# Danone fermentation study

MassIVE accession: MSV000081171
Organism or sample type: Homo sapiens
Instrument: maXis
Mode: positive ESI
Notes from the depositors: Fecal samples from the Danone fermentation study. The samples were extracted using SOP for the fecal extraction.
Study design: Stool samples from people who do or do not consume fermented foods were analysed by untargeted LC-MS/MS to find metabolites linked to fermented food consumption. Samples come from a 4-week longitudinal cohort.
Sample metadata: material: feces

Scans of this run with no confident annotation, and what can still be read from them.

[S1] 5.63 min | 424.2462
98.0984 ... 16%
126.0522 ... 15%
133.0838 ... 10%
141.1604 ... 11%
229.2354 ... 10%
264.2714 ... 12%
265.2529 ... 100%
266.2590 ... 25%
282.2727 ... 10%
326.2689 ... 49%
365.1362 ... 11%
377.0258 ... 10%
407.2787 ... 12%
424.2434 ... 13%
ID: Tentative composition C19H39NO7P+. This scan alone may not settle the call. Confidence 0.73.
Candidates for C19H38NO7P [M+H]+, with the chance of each: 2-(hexadecanoylamino)-3-phosphonooxypropanoic acid, CCCCCCCCCCCCCCCC(=O)NC(COP(=O)(O)O)C(=O)O: 24%; [(2S)-2-(dodecanoylamino)-3-phosphonooxypropyl] butanoate, CCCCCCCCCCCC(=O)NC(COC(=O)CCC)COP(=O)(O)O: 5%; none of these: 71%
Fragment ions: 265.2529 C18H33O+; 326.2689 C19H36NO3+ (loss of H3PO4); 424.2434 precursor

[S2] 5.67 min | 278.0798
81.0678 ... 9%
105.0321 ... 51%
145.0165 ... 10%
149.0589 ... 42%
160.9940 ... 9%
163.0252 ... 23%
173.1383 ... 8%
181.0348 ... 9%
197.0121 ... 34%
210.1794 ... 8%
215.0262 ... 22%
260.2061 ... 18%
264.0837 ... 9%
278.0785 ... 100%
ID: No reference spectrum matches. Formula: undetermined.

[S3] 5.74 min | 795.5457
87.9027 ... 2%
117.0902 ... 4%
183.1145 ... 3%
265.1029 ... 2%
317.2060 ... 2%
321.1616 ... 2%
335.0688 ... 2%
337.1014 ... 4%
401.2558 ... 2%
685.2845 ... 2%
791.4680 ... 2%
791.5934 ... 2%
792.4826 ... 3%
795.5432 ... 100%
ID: Tentative composition C39H80NaO14+. Another ion of the same compound would help confirm this.

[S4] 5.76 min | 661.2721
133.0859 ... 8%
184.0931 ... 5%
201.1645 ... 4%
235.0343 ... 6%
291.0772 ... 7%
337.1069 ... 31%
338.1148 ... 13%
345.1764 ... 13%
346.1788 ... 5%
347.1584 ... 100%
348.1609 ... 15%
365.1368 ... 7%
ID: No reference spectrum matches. Formula candidates: C34H42N2NaO10+ (score 0.11, explains 87%). Small ions: 133.0859 C6H13O3+.

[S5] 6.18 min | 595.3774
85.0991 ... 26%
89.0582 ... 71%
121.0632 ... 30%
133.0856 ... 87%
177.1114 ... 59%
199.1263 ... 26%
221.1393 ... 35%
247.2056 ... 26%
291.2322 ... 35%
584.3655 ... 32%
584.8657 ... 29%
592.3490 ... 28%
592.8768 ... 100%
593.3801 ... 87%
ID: Likely formula C31H56O9 ([M+Na]+, ion C31H56NaO9+).

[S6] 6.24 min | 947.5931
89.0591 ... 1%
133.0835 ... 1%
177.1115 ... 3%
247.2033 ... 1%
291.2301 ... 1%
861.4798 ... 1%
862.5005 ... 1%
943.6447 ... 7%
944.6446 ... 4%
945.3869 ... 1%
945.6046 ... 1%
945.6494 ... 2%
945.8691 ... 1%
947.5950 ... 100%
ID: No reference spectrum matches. Formula: undetermined. Small ions: 89.0591 C4H9O2+. Often a marker: 89.0591 (polyethylene glycol unit); isomers are possible.

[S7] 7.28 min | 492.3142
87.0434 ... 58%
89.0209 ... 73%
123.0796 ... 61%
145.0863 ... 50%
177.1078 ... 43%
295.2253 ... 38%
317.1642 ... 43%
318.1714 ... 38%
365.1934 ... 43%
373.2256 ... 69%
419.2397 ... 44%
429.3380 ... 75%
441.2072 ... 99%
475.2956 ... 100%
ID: Tentative composition C28H46NO4S+. Another ion of the same compound would help confirm this. Some main peaks are unassigned, so the spectrum may be mixed.

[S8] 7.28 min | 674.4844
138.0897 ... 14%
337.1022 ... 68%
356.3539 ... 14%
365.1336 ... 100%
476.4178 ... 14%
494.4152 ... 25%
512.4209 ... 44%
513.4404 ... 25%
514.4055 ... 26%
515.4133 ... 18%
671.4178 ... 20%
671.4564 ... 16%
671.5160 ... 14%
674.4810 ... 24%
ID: Tentative composition C36H68NO10+. This scan alone may not settle the call.

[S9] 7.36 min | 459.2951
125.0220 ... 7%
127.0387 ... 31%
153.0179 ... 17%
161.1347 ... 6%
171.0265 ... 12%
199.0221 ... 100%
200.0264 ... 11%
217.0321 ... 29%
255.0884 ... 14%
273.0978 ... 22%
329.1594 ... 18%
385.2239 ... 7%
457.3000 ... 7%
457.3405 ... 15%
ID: Tentative composition C24H43O8+. This scan alone may not settle the call. Confidence 0.80.
Candidates for C24H42O8 [M+H]+, with the chance of each: tetratert-butyl butane-1,1,4,4-tetracarboxylate, CC(C)(C)OC(=O)C(CCC(C(=O)OC(C)(C)C)C(=O)OC(C)(C)C)C(=O)OC(C)(C)C: 4%; tetratert-butyl butane-1,2,3,4-tetracarboxylate, CC(C)(C)OC(=O)CC(C(=O)OC(C)(C)C)C(CC(=O)OC(C)(C)C)C(=O)OC(C)(C)C: 4%; tetrabutyl butane-1,2,2,4-tetracarboxylate, CCCCOC(=O)CCC(CC(=O)OCCCC)(C(=O)OCCCC)C(=O)OCCCC: 3%; none of these: 89%
Fragment ions: 125.0220 C6H5O3+; 127.0387 C6H7O3+; 153.0179 C7H5O4+; 199.0221 C8H7O6+; 329.1594 C16H25O7+

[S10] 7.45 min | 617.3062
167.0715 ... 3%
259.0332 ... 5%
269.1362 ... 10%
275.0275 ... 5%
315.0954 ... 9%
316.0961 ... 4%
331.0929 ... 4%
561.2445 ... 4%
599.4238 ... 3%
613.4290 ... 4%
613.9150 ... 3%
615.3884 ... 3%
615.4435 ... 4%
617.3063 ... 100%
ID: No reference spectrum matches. Formula: undetermined. Precursor loses C4H8 to 561.2445.

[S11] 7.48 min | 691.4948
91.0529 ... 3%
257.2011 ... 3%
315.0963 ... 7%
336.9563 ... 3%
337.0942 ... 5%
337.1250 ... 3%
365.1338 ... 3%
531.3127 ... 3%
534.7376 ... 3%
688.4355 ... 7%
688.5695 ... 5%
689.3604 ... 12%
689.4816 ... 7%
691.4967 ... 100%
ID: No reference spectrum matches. Formula: undetermined.

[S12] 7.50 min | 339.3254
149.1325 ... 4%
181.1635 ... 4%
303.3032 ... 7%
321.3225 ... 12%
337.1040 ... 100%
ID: Tentative composition C22H43O2+. Some main peaks are unassigned, so the spectrum may be mixed.

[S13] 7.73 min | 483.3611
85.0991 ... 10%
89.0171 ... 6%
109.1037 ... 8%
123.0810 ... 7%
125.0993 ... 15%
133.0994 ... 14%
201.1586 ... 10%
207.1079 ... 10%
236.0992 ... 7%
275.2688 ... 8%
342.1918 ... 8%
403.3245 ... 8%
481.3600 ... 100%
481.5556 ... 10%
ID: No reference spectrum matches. Formula: undetermined. Small ions: 123.0810 C8H11O+.

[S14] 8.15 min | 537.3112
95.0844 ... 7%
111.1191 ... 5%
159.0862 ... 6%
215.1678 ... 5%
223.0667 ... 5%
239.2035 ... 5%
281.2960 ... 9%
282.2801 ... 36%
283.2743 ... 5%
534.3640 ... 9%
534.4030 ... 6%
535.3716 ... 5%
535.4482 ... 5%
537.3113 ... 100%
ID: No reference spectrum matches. Formula: undetermined. Small ions: 95.0844 C7H11+.

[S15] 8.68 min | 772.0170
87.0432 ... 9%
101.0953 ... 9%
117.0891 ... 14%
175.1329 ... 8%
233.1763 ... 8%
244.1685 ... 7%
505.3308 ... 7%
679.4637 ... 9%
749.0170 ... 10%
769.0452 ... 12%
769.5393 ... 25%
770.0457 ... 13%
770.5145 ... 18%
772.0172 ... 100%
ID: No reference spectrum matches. Formula: undetermined. Small ions: 87.0432 C4H7O2+.
